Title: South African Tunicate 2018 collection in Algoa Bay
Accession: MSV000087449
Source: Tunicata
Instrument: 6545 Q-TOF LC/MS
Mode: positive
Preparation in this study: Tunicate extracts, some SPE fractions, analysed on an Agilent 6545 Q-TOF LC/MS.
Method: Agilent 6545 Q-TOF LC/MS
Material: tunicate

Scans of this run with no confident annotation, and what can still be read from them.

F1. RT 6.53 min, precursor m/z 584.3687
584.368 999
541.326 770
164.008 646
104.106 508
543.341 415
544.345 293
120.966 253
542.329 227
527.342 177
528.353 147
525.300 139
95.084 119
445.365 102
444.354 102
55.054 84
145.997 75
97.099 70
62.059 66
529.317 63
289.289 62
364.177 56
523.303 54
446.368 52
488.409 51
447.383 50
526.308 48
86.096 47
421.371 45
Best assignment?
Likely formula C29H56NO7P ([M+Na]+, ion C29H56NNaO7P+). Likely class: Glycerophospholipids. (p = 0.93).
Peak assignments: m/z 584.368 C29H56NNaO7P+ (precursor) | m/z 541.326 C27H51NaO7P+ | m/z 445.365 C27H50NaO3+ | m/z 444.354 C23H52NNaO3P+ | m/z 289.289 C21H37+ | m/z 164.008 C2H8NNaO4P+ | m/z 145.997 C2H6NNaO3P+ | m/z 86.096 C5H12N+ | m/z 55.054 C4H7+

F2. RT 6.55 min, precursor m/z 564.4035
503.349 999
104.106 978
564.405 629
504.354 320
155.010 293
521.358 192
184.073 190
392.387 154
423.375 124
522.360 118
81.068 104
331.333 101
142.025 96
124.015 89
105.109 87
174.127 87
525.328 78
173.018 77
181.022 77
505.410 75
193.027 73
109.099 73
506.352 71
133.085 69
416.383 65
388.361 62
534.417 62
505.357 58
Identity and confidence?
Fragments with one fitting formula: 174.127 C12H16N+, 104.106 C5H14NO+. Often a marker: 104.106 (choline); isomers are possible.

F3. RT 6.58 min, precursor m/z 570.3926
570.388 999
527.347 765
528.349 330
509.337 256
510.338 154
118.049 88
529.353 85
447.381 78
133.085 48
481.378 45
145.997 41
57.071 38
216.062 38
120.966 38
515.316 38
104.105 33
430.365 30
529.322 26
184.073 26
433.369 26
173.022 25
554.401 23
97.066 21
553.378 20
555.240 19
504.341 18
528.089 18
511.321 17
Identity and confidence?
Fragments with one fitting formula: 118.049 C4H8NO3+, 57.071 C4H9+.
